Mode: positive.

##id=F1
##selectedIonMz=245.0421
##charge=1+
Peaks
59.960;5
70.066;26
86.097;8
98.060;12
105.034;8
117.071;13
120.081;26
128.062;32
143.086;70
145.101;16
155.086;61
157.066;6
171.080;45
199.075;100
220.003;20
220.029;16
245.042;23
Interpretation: Fragments with one fitting formula: 117.071 C9H9+, 98.060 C5H8NO+, 70.066 C4H8N+. Commonly read as 70.066 (proline immonium), though other structures fit. Observed at 3.0 min.

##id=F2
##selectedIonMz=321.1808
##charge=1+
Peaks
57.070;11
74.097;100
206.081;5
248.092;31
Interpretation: Ion C17H25N2O4+, likely [M+H]+ of C17H24N2O4; structure open. Estimated probability 0.84. Observed at 3.0 min.
Fragment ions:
- 57.070 C4H9+
- 74.097 C4H12N+
- 206.081 C11H12NO3+
- 248.092 C13H14NO4+ (C4H11N lost)

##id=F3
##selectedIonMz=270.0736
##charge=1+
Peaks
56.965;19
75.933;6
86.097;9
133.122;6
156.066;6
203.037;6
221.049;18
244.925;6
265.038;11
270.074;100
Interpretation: Tentative composition C13H13NNaO4+. This ion alone may not settle the call. Observed at 3.0 min.

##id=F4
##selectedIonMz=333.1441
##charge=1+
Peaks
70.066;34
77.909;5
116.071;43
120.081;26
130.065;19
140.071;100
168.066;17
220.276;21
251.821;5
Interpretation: [M+H]+ of C17H20N2O5; a weak lead is CC(=O)C(=O)NC(Cc1ccccc1)C(=O)N1CCCC1C(=O)O or something close to it. Class: Carboxylic acids and derivatives. Estimated probability 0.52. Observed at 3.1 min.
Possible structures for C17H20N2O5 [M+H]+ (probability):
- CC(=O)C(=O)NC(Cc1ccccc1)C(=O)N1CCCC1C(=O)O 52%
- other 48%
Fragment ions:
- 70.066 C4H8N+
- 116.071 C5H10NO2+
- 120.081 C8H10N+
- 130.065 C9H8N+
- 140.071 C7H10NO2+
- 168.066 C8H10NO3+

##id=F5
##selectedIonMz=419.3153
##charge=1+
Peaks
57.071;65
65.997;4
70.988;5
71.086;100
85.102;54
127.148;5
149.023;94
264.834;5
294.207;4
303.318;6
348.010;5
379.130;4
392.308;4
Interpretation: Ion C26H43O4+, likely [M+H]+ of C26H42O4; structure open. Class: Benzene and substituted derivatives. Estimated probability 0.97. Observed at 3.1 min.
Possible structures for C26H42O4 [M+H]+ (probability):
- Diisononyl phthalate, CC(C)CCCCCCOC(=O)c1ccccc1C(=O)OCCCCCCC(C)C 30%
- Bis(3,5,5-trimethylhexyl) phthalate, CC(CCOC(=O)c1ccccc1C(=O)OCCC(C)CC(C)(C)C)CC(C)(C)C 5%
- bis(2,4-dimethylheptyl) benzene-1,2-dicarboxylate, CCCC(C)CC(C)COC(=O)c1ccccc1C(=O)OCC(C)CC(C)CCC 3%
- other 62%
Fragment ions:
- 57.071 C4H9+
- 71.086 C5H11+
- 85.102 C6H13+
- 127.148 C9H19+
- 149.023 C8H5O3+

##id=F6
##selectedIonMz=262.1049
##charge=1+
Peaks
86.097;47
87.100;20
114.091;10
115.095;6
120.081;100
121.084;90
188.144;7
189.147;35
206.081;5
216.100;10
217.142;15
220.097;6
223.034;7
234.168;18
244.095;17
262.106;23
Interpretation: Ion C12H17NNaO4+, likely [M+Na]+ of C12H17NO4; structure open. Observed at 3.1 min.

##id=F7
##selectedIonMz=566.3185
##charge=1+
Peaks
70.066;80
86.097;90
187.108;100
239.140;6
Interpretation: Tentative composition C27H44N5O8+. This ion alone may not settle the call. Estimated probability 0.81. Observed at 3.2 min.
Fragment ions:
- 70.066 C4H8N+
- 86.097 C5H12N+
- 187.108 C8H15N2O3+
- 239.140 C12H19N2O3+

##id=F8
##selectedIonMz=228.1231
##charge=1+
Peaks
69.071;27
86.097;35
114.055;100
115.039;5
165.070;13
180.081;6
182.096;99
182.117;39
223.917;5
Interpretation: Tentative composition C11H18NO4+. Class: Carboxylic acids and derivatives. Estimated probability 0.70. Observed at 3.3 min.
Fragment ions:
- 69.071 C5H9+
- 86.097 C5H12N+
- 114.055 C5H8NO2+
- 115.039 C5H7O3+
- 182.117 C10H16NO2+ (CH2O2 lost)

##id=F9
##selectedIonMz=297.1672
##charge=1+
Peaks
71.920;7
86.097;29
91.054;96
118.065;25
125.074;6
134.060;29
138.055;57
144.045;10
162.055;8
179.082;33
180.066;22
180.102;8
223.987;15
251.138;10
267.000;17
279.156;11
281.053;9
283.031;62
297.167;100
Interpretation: Mass differences fit H2O to 279.156. Fragments with one fitting formula: 118.065 C8H8N+, 91.054 C7H7+, 86.097 C5H12N+. Commonly read as 91.054 (benzyl or tropylium), 86.097 (leucine or isoleucine immonium), though other structures fit. Observed at 3.3 min.

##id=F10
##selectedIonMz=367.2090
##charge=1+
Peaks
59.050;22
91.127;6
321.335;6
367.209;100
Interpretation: Tentative composition C18H32NaO6+. This scan alone may not settle the call. Estimated probability 0.87. Observed at 3.3 min.
Fragment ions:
- 59.050 C3H7O+
- 367.209 C18H32NaO6+ precursor

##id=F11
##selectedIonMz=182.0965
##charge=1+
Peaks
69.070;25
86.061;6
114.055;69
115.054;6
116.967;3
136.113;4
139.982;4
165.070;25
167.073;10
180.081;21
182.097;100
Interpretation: Ion C13H12N+, likely [M+H]+ of C13H11N; structure open. Observed at 3.3 min.

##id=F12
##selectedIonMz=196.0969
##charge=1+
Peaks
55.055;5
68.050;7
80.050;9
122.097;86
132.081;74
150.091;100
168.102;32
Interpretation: Tentatively 2-(2-formylpyrrol-1-yl)-3-methylbutanoic acid, CC(C)C(C(=O)O)n1cccc1C=O (C10H13NO3, [M+H]+). Estimated probability 0.56. Observed at 3.3 min.
Possible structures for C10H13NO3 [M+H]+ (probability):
- 2-(2-formylpyrrol-1-yl)-3-methylbutanoic acid, CC(C)C(C(=O)O)n1cccc1C=O 56%
- 5-formyl-4-(2-methylpropyl)-1H-pyrrole-3-carboxylic acid, CC(C)Cc1c(C(=O)O)c[nH]c1C=O 4%
- 3-tert-butyl-4-formyl-1H-pyrrole-2-carboxylic acid, CC(C)(C)c1c(C=O)c[nH]c1C(=O)O 3%
- other 37%
Fragment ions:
- 55.055 C4H7+
- 68.050 C4H6N+
- 80.050 C5H6N+
- 122.097 C8H12N+ (C2H2O3 lost)
- 132.081 C9H10N+ (CH2O2 + H2O lost)
- 150.091 C9H12NO+ (CH2O2 lost)
- 168.102 C9H14NO2+ (CO lost)

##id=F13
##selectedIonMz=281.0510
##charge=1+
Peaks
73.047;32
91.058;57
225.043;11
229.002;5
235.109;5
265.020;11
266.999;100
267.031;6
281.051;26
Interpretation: Likely siloxane background ion. Estimated probability 0.95. Observed at 3.3 min.

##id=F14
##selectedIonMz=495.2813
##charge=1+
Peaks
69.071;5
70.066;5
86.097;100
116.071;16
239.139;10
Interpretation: Tentative composition C24H39N4O7+. Estimated probability 0.77. Observed at 3.4 min.
Fragment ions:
- 69.071 C5H9+
- 70.066 C4H8N+
- 86.097 C5H12N+
- 116.071 C5H10NO2+
- 239.139 C12H19N2O3+

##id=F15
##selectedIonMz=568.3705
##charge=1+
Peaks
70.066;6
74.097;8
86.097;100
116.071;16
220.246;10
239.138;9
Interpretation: Fragments with one fitting formula: 116.071 C5H10NO2+, 86.097 C5H12N+, 74.097 C4H12N+, 70.066 C4H8N+. Commonly read as 86.097 (leucine or isoleucine immonium), though other structures fit. Formula candidates: C27H54NO11+ (score 0.13, explains 73%). Observed at 3.4 min.

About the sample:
Organisms in the study include: Botrytis cinerea, Bacillus subtilis
Acquired on: Q Exactive HF
Preparation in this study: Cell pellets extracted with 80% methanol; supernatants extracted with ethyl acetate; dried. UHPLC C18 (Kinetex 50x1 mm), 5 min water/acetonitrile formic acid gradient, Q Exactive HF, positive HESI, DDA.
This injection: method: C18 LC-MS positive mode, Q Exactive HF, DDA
Data set: Botrytis-Bacillus - Interaction
